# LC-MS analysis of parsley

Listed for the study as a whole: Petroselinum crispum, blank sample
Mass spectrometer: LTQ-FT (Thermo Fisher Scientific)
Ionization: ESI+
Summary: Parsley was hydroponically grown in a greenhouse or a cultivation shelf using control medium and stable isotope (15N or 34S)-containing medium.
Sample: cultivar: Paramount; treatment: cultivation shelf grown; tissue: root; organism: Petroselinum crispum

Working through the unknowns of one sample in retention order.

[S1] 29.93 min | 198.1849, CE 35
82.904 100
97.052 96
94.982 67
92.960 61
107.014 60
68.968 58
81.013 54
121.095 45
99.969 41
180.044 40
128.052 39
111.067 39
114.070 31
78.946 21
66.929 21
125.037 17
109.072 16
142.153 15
Unassigned.

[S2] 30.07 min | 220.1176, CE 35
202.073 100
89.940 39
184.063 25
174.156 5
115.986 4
Best ion formula, uncertain: C9H18NO5+. This scan alone may not settle the call. Some main peaks are unassigned, so the spectrum may be mixed.

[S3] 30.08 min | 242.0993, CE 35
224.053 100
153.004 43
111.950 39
Best ion formula, uncertain: C9H17NNaO5+. This ion alone may not settle the call. Some main peaks are unassigned, so the spectrum may be mixed.

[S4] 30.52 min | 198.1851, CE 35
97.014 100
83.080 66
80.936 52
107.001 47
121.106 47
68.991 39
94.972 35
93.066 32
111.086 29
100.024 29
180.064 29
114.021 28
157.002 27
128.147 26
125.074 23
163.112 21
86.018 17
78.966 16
Best ion formula, uncertain: C12H24NO+. Some main peaks are unassigned, so the spectrum may be mixed.

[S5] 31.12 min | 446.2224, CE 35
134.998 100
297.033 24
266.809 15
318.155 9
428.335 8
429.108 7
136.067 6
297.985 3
Not annotated.

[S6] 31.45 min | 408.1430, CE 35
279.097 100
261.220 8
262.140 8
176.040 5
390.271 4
Tentative formulas, best first: C15H26N3O8S+ (score 0.31, explains 70%).

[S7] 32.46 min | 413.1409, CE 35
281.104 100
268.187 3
Best ion formula, uncertain: C15H21N6O8+. This scan alone may not settle the call.

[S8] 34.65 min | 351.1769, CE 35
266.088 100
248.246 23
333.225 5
No annotation.

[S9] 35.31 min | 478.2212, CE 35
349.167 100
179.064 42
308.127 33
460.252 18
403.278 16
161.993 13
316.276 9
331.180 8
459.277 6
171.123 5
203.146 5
Low-mass fragments fit 171.123 C7H15N4O+. Tentative formulas, best first: C20H36N3O8S+ (score 0.14, explains 65%).

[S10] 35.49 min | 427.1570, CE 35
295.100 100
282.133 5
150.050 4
Best ion formula, uncertain: C18H28NaO10+. This scan alone may not settle the call.
Peak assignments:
295.100: C9H20NaO9+

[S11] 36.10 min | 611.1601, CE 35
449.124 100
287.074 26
Tentatively Cyanidin-3,5-di-O-glucoside, [O-]c1cc(-c2[o+]c3cc(O)cc(OC4OC(CO)C(O)C(O)C4O)c3cc2OC2OC(CO)C(O)C(O)C2O)ccc1O or a related isomer (C27H31O16, [M]+). This scan alone may not settle the call.
Possible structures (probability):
Cyanidin-3,5-di-O-glucoside, [O-]c1cc(-c2[o+]c3cc(O)cc(OC4OC(CO)C(O)C(O)C4O)c3cc2OC2OC(CO)C(O)C(O)C2O)ccc1O as [M]+ (0.16)
kaempferol 3,7-di-O-glucoside, O=c1c(OC2OC(CO)C(O)C(O)C2O)c(-c2ccc(O)cc2)oc2cc(OC3OC(CO)C(O)C(O)C3O)cc(O)c12 as [M+H]+ (0.09)
Luteolin-7,3'-di-O-glucoside, O=c1cc(-c2ccc(O)c(OC3OC(CO)C(O)C(O)C3O)c2)oc2cc(OC3OC(CO)C(O)C(O)C3O)cc(O)c12 as [M+H]+ (0.04)
none of these (0.71)
Peak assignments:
449.124: C25H21O8+

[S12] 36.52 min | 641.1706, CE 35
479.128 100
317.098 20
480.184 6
The ion is C28H33O17+. This scan alone may not settle the call.

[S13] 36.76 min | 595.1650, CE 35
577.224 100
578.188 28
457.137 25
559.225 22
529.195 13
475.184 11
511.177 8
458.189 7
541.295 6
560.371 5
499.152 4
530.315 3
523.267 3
Best ion formula, uncertain: C27H31O15+. This scan alone may not settle the call. Some main peaks are unassigned, so the spectrum may be mixed.

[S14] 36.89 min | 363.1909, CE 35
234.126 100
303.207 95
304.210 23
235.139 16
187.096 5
Tentative formulas, best first: C19H27N2O5+ (score 0.51, explains 63%). If right, neutral C19H26N2O5, [M+H]+.

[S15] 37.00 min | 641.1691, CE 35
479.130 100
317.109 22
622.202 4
Best ion formula, uncertain: C28H33O17+. This scan alone may not settle the call.

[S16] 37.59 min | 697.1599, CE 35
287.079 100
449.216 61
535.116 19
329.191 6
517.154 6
The ion is C30H33O19+. This scan alone may not settle the call. Some main peaks are unassigned, so the spectrum may be mixed.

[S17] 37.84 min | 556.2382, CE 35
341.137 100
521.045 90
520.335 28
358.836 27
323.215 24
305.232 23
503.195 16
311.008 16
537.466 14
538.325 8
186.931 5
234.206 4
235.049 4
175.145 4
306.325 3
Best ion formula, uncertain: C26H38NO12+. Some main peaks are unassigned, so the spectrum may be mixed.

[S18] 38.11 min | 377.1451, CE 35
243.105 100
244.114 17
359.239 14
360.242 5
Best ion formula, uncertain: C17H21N4O6+. This scan alone may not settle the call. Some main peaks are unassigned, so the spectrum may be mixed.

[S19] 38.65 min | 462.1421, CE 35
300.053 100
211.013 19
Tentative formulas, best first: C26H21N3NaO4+ (score 0.18, explains 76%).

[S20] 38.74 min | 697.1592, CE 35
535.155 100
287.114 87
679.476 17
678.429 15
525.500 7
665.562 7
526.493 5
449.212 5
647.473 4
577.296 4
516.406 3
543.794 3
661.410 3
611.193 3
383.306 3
Best ion formula, uncertain: C30H33O19+. This scan alone may not settle the call.

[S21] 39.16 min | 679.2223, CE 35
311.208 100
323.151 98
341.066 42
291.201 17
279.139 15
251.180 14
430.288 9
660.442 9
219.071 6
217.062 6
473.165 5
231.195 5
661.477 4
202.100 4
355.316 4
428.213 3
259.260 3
Best ion formula, uncertain: C30H40NaO16+. This scan alone may not settle the call.

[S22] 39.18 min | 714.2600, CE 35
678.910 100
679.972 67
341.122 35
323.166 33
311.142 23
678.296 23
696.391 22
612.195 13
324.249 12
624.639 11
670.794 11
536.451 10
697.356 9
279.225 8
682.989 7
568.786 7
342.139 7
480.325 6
Best ion formula, uncertain: C32H44NO17+. Some main peaks are unassigned, so the spectrum may be mixed.

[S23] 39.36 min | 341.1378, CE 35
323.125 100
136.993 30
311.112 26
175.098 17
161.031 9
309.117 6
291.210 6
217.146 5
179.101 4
Best ion formula, uncertain: C20H21O5+. This scan alone may not settle the call.

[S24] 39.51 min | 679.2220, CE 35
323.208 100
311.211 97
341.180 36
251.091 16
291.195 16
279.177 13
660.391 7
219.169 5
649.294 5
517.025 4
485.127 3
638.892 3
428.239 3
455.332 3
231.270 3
Best ion formula, uncertain: C30H40NaO16+. This scan alone may not settle the call.
Peak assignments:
251.091: C13H15O5+
291.195: C18H27O3+
323.208: C15H31O7+
341.180: C14H29O9+

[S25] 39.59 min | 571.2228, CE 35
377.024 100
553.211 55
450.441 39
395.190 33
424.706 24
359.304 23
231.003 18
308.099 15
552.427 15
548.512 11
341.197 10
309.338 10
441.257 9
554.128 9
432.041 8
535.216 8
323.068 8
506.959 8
Precursor loses H2O to 553.211, C6H8O6 to 395.190.
